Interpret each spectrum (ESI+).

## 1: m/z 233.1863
m/z 84.960[11] 107.085[6][C8H11+] 125.096[6][C8H13O+] 135.081[7] 142.123[5][C8H16NO+ loss of C3H9NO2] 152.107[3] 153.091[9] 170.118[100][C9H16NO2+ loss of C2H9NO] 171.121[13] 188.128[12][C9H18NO3+ loss of C2H7N] 210.950[18] 216.102[3] 228.961[10].
Result: Likely formula C11H21NO3 ([M+NH4]+, ion C11H25N2O3+). Retention 4.1 min.
Possible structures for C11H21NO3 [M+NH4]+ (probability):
  41% ethyl 9-amino-9-oxononanoate, CCOC(=O)CCCCCCCC(N)=O
  3% CN(C)C(=O)CCCCCCCC(=O)O (in silico)
  56% none of these

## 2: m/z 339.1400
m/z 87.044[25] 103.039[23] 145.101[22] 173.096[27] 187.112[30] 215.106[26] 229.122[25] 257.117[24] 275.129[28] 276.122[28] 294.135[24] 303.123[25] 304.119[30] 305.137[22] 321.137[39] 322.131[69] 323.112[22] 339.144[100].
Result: By mass alone: 145.101 C11H13+, 103.039 C4H7O3+, 87.044 C4H7O2+. Retention 4.1 min.

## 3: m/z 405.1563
m/z 95.049[5][C6H7O+] 105.070[5][C8H9+] 109.065[12][C7H9O+] 125.060[5][C7H9O2+] 159.117[5][C12H15+] 227.107[5][C15H15O2+] 229.087[6][C14H13O3+] 323.128[5][C20H19O4+ loss of CH6O4] 341.141[5][C20H21O5+ loss of CH2O2 + H2O] 342.136[10] 359.112[5][C19H19O7+ loss of C2H6O] 360.149[11] 371.136[11] 387.104[5] 387.145[17][C21H23O7+ loss of H2O] 388.138[21] 388.186[5] 405.156[100][C21H25O8+ precursor].
Result: Tentative composition C21H25O8+. This scan alone may not settle the call. Retention 4.0 min.

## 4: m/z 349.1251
m/z 149.096[10][C10H13O+] 157.101[13][C12H13+] 171.117[15][C13H15+] 173.096[12][C12H13O+] 183.117[11][C14H15+] 185.096[11][C13H13O+] 197.096[12][C14H13O+] 199.112[11][C14H15O+] 213.127[11][C15H17O+] 229.123[11][C15H17O2+] 285.112[13] 303.123[19] 304.120[12] 331.121[25] 331.159[14] 332.116[15] 332.152[26] 349.129[100][C16H22NaO7+ precursor].
Result: Tentative composition C16H22NaO7+. Retention 4.1 min.

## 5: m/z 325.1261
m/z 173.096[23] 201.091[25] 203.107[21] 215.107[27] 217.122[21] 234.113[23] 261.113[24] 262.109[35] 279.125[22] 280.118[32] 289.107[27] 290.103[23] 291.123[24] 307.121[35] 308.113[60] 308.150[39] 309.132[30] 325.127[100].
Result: Reads as calcium adduct ion (CaC14H25N2O2S+). Retention 3.9 min.

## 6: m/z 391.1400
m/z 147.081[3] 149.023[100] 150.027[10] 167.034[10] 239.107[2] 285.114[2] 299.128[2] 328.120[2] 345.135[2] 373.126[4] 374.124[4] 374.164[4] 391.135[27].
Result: Formula candidates: C19H24N2O5P+, score 0.29. Retention 4.1 min.

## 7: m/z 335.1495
m/z 97.065[16][C6H9O+] 125.060[28][C7H9O2+] 142.087[25] 171.117[14][C13H15+] 211.111[16][C15H15O+] 215.107[15][C14H15O2+] 229.123[18][C15H17O2+] 271.103[14] 271.134[23][C17H19O3+ loss of CH2O2 + H2O] 272.131[20] 289.114[20] 290.141[15] 291.132[15] 303.096[21] 303.133[26] 317.142[38] 318.136[33] 335.152[100][C18H23O6+ precursor].
Result: Likely formula C18H22O6 ([M+H]+, ion C18H23O6+). Retention 4.1 min.

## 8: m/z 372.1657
m/z 89.060[36][C4H9O2+] 117.055[100][C5H9O3+] 133.086[27][C6H13O3+] 161.096[13][C11H13O+] 187.112[14][C13H15O+] 203.107[17][C13H15O2+] 217.087[15] 231.102[17][C14H15O3+] 245.117[15][C15H17O3+] 273.112[24][C16H17O4+ loss of CH9NO4] 277.106[15][C15H17O5+ loss of C2H9NO3] 291.086[15][C15H15O6+ loss of C2H11NO2] 291.123[31][C16H19O5+ loss of CH7NO3] 309.132[23][C16H21O6+ loss of CH5NO2] 319.117[36][C17H19O6+ loss of 2 H2O + NH3] 319.153[14] 337.128[51][C17H21O7+ loss of H2O + NH3] 355.136[23].
Result: Likely formula C17H22O8 ([M+NH4]+, ion C17H26NO8+). Retention 4.0 min.

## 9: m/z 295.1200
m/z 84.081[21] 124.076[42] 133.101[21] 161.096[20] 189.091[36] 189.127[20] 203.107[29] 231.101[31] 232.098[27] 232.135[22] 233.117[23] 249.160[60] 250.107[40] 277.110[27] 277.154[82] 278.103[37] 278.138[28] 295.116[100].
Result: Reads as calcium adduct ion (CaC12H21N3O3+). Retention 3.9 min.

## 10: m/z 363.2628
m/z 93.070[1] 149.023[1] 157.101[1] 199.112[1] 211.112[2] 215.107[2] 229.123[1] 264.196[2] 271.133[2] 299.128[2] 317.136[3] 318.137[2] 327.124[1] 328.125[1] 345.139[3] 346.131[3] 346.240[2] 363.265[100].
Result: By mass alone: 157.101 C12H13+, 93.070 C7H9+. Retention 4.1 min.

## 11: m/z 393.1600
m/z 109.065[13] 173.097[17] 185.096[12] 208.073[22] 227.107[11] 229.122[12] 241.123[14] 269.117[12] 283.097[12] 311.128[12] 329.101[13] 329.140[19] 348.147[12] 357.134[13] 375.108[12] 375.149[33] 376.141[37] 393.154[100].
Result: Neutral losses: H2O to 375.149. Retention 4.0 min.

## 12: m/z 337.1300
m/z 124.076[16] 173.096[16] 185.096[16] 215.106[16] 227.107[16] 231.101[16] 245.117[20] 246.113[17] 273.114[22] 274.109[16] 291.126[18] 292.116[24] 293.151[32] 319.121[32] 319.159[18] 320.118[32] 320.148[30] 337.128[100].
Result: Neutral losses: H2O to 319.121, CH2O2 to 291.126, CH2O2 + H2O to 273.114. Retention 3.9 min.

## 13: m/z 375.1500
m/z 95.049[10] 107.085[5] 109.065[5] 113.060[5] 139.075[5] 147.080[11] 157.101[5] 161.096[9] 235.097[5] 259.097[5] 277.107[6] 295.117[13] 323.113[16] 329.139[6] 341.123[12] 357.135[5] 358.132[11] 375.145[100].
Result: By mass alone: 157.101 C12H13+, 107.085 C8H11+. Retention 4.1 min.

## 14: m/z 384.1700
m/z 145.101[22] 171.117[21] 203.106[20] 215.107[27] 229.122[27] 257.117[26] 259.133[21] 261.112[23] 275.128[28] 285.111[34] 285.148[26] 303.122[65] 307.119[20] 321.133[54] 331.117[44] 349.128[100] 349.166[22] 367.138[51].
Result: Reads as calcium adduct ion (CaC18H29N2O3Na+). Retention 4.2 min.

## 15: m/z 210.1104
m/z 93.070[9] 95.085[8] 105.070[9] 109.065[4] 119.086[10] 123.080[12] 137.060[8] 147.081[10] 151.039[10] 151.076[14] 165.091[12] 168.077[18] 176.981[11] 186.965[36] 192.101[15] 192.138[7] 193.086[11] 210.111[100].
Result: The ion is C9H17NNaO3+. Another ion of the same compound would help confirm this. Retention 3.9 min.

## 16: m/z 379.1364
m/z 157.101[12][C12H13+] 213.091[14][C14H13O2+] 225.128[12][C16H17O+] 255.101[12][C16H15O3+] 269.118[14][C17H17O3+] 287.127[13][C17H19O4+ loss of C2H4O4] 297.149[15] 315.122[24][C18H19O5+ loss of CH2O2 + H2O] 315.160[13] 317.140[15][C18H21O5+ loss of CH2O3] 333.136[14][C18H21O6+ loss of CH2O2] 345.136[16] 361.126[24][C19H21O7+ loss of H2O] 361.169[13] 362.121[18] 362.165[28] 363.148[14] 379.138[100][C19H23O8+ precursor].
Result: Tentative composition C19H23O8+. This scan alone may not settle the call. Retention 4.1 min.

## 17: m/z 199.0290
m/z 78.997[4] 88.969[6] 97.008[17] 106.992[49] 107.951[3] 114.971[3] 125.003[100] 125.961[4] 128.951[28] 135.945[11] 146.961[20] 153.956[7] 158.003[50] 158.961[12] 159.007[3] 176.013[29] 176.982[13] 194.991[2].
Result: Reads as inorganic or metal-containing ion. This scan alone may not settle the call. Retention 4.2 min.

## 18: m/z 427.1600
m/z 229.122[42][C15H17O2+] 257.117[43][C16H17O3+] 259.097[40][C15H15O4+] 301.143[49][C18H21O4+] 329.099[39] 329.138[70][C19H21O5+ loss of CH6O5] 333.134[39][C18H21O6+ loss of C2H6O4] 347.117[71] 347.150[66][C19H23O6+ loss of CH4O4] 357.138[45] 365.122[42][C18H21O8+ loss of C2H6O2] 375.106[39][C19H19O8+ loss of CH8O2] 375.145[100] 391.140[40][C20H23O8+ loss of 2 H2O] 393.111[91] 393.161[84] 409.151[40][C20H25O9+ loss of H2O] 411.128[45][C19H23O10+ loss of CH4].
Result: Likely formula C20H26O10 ([M+H]+, ion C20H27O10+). Retention 4.1 min.

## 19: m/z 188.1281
m/z 79.054[9][C6H7+] 81.070[4] 83.086[13][C6H11+] 93.070[5][C7H9+ loss of C2H9NO3] 97.101[30][C7H13+ loss of C2H5NO3] 98.105[4] 107.086[33][C8H11+ loss of CH7NO3] 124.112[15][C8H14N+ loss of CH2O2 + H2O] 125.096[43][C8H13O+ loss of CH5NO2] 126.100[4] 135.080[27][C9H11O+ loss of 2 H2O + NH3] 136.084[4] 142.123[20][C8H16NO+ loss of CH2O2] 152.107[9][C9H14NO+ loss of 2 H2O] 153.091[20][C9H13O2+ loss of H2O + NH3] 170.118[100][C9H16NO2+ loss of H2O] 171.102[4] 171.121[15].
Result: [M+H]+ of C9H17NO3; best candidate, uncertain: 9-amino-9-oxononanoic acid, NC(=O)CCCCCCCC(=O)O. Likely class: Fatty Acyls. Retention 4.1 min.
Possible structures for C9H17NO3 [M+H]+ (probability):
  53% 9-amino-9-oxononanoic acid, NC(=O)CCCCCCCC(=O)O
  7% 8-amino-7-oxononanoic acid, CC(N)C(=O)CCCCCC(=O)O
  5% 8-amino-2-methyl-8-oxooctanoic acid, CC(CCCCCC(N)=O)C(=O)O
  35% none of these

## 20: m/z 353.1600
m/z 157.101[23][C12H13+] 187.112[24][C13H15O+] 229.121[26][C15H17O2+] 261.113[23][C15H17O4+ loss of C3H8O3] 271.132[28][C17H19O3+ loss of CH6O4] 289.107[31][C16H17O5+ loss of C2H8O2] 289.144[34][C17H21O4+ loss of CH2O2 + H2O] 291.123[31][C16H19O5+ loss of C2H6O2] 308.151[30] 317.138[28][C18H21O5+ loss of 2 H2O] 319.119[28][C17H19O6+ loss of CH6O] 319.151[26] 335.111[34] 335.151[35][C18H23O6+ loss of H2O] 336.108[29] 336.145[56] 337.129[31][C17H21O7+ loss of CH4] 353.159[100][C18H25O7+ precursor].
Result: Likely formula C18H24O7 ([M+H]+, ion C18H25O7+). Retention 4.2 min.

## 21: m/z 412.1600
m/z 227.107[35][C15H15O2+] 229.086[34][C14H13O3+] 241.122[30][C16H17O2+] 257.117[34][C16H17O3+] 271.134[32][C17H19O3+] 285.112[33][C17H17O4+] 303.123[43][C17H19O5+] 313.107[40][C18H17O5+ loss of CH9NO4] 313.143[48] 331.117[69][C18H19O6+ loss of CH7NO3] 331.154[42] 349.129[77][C18H21O7+ loss of CH5NO2] 359.112[48][C19H19O7+ loss of 2 H2O + NH3] 359.149[47] 377.120[100] 377.165[49] 395.129[75] 395.174[31].
Result: The ion is C19H26NO9+. Retention 4.2 min.

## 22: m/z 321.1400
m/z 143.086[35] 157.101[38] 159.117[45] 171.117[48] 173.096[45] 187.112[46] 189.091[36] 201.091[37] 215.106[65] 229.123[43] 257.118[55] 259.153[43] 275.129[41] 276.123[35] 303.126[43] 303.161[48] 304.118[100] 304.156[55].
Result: By mass alone: 157.101 C12H13+, 143.086 C11H11+. Retention 4.1 min.

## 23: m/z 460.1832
m/z 89.060[30][C4H9O2+] 93.070[30][C7H9+] 95.049[30][C6H7O+] 111.045[31][C6H7O2+] 117.055[32][C5H9O3+] 133.087[28][C6H13O3+] 135.081[32][C9H11O+] 161.096[33][C11H13O+] 177.091[31][C11H13O2+] 315.122[31][C18H19O5+] 333.134[32][C18H21O6+] 347.114[55][C18H19O7+] 361.128[100][C19H21O7+ loss of CH9NO4] 379.139[28][C19H23O8+ loss of CH7NO3] 389.120[28] 407.135[68][C20H23O9+ loss of 2 H2O + NH3] 425.144[95][C20H25O10+ loss of H2O + NH3] 447.347[72].
Result: Tentative composition C20H30NO11+. This scan alone may not settle the call. Retention 4.0 min.

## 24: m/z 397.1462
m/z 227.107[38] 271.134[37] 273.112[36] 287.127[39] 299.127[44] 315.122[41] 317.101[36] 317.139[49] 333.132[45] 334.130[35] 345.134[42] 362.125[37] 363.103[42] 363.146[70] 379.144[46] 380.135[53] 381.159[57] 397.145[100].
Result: Reads as metal adduct ion. Retention 4.0 min.

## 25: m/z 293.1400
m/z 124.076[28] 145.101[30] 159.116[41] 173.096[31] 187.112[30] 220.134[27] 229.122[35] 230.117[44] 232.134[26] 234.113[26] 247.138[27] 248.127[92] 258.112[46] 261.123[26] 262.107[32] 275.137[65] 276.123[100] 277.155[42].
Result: Reads as calcium adduct ion (CaC13H23N3O2+). Retention 4.2 min.

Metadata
Source given for the study: environmental samples
MS platform: Q Exactive
Study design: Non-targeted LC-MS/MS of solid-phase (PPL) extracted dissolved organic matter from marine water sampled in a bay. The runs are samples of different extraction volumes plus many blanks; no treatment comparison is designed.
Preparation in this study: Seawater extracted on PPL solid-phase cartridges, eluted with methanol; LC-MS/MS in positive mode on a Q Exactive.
Extract: PPL solid-phase extraction
Method: positive mode
Material: seawater dissolved organic matter
Project: Marine DOM Hawaii K-Bay Survey
